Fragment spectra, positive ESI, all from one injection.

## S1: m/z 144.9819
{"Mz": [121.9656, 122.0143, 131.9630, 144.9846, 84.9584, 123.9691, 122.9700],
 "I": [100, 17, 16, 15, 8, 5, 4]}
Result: Ion formula probably C5H2N2NaS+. A better scan would help confirm this. Much of the strong signal is not assigned to this ion. RT 7.9 min.

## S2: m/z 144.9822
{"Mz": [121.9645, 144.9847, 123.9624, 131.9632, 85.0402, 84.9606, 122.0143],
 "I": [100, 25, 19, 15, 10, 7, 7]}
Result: Reads as inorganic or metal-containing ion. RT 7.9 min.

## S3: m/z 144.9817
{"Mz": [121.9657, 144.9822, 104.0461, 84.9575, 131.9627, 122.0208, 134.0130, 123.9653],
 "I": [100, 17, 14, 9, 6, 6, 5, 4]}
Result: Reads as inorganic or metal-containing ion. RT 7.9 min.

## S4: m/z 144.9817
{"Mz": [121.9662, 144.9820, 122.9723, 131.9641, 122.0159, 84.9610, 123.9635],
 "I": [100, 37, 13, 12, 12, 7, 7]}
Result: Reads as inorganic or metal-containing ion. RT 7.9 min.

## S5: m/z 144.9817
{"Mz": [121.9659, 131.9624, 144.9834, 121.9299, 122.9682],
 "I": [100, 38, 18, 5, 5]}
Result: Reads as inorganic or metal-containing ion. RT 7.9 min.

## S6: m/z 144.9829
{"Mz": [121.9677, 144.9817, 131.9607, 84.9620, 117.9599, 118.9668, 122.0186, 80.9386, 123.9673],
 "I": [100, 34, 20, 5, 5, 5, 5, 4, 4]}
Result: Ion formula probably C5H2N2NaS+. A better scan would help confirm this. Much of the strong signal is not assigned to this ion. RT 8.0 min.

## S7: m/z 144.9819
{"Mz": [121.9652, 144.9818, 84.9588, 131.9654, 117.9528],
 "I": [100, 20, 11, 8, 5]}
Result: Ion formula probably C5H2N2NaS+. A better scan would help confirm this. Much of the strong signal is not assigned to this ion. RT 8.0 min.

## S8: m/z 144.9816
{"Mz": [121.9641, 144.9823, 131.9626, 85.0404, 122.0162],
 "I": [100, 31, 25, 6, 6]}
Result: Ion formula probably C2H7ClO3P+. A better scan would help confirm this. Much of the strong signal is not assigned to this ion. RT 8.0 min.

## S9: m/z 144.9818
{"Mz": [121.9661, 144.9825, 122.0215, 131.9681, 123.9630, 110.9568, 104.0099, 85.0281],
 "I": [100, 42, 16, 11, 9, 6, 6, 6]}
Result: Reads as inorganic or metal-containing ion. RT 8.0 min.

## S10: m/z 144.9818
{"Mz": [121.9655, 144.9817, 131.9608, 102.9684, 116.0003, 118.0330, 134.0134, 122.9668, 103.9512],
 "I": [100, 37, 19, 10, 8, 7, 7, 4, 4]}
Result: Reads as inorganic or metal-containing ion. RT 8.1 min.

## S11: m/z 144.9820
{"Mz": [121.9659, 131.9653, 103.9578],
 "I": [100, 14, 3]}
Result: Ion formula probably C5H2N2NaS+. A better scan would help confirm this. Much of the strong signal is not assigned to this ion. RT 8.1 min.

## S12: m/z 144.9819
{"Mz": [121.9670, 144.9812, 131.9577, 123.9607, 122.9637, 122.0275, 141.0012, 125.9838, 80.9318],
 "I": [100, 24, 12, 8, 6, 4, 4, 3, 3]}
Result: Reads as inorganic or metal-containing ion. RT 8.1 min.

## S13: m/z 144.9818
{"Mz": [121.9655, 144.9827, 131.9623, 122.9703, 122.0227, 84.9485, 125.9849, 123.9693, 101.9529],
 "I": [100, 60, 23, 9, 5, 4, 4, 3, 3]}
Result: Reads as inorganic or metal-containing ion. RT 8.1 min.

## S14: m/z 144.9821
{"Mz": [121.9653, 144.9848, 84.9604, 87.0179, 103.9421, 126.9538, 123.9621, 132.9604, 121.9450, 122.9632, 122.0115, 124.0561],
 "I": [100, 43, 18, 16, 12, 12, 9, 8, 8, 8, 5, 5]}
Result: Ion formula probably C2H7ClO3P+. A better scan would help confirm this. Much of the strong signal is not assigned to this ion. RT 8.1 min.

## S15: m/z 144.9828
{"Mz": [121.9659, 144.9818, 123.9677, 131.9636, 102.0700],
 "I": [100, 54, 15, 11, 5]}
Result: Ion formula probably C5H2N2NaS+. A better scan would help confirm this. Much of the strong signal is not assigned to this ion. RT 8.2 min.

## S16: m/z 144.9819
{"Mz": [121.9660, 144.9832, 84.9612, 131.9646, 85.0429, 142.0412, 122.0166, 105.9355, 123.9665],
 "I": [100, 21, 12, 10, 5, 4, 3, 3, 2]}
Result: Ion formula probably C5H2N2NaS+. A better scan would help confirm this. Much of the strong signal is not assigned to this ion. RT 8.2 min.

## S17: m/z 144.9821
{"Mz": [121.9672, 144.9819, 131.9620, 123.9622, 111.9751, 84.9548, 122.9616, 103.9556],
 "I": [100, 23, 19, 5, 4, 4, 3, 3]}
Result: Reads as inorganic or metal-containing ion. RT 8.2 min.

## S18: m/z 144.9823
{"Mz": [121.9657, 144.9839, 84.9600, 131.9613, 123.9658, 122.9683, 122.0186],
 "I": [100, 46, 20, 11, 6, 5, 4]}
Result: Ion formula probably C5H2N2NaS+. A better scan would help confirm this. Much of the strong signal is not assigned to this ion. RT 8.2 min.

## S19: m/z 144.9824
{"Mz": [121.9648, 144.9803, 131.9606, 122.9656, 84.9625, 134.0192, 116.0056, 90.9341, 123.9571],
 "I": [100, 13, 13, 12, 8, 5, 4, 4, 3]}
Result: Reads as inorganic or metal-containing ion. RT 8.2 min.

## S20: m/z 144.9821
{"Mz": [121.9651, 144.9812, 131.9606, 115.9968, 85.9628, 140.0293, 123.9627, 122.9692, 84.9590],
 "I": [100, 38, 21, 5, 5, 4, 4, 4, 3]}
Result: Reads as inorganic or metal-containing ion. RT 8.3 min.

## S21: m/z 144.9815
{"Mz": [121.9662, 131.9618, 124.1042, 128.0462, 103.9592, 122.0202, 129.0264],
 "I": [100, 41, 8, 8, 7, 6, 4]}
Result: Reads as inorganic or metal-containing ion. RT 8.3 min.

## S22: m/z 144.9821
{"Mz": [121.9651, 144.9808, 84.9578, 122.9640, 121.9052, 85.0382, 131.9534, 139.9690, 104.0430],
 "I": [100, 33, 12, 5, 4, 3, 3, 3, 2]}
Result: Reads as inorganic or metal-containing ion. RT 8.3 min.

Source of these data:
Mass spectrometer: maXis 4G
Study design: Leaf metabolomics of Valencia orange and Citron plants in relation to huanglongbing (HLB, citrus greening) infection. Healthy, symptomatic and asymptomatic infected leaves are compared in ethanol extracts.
Run type: blank
Data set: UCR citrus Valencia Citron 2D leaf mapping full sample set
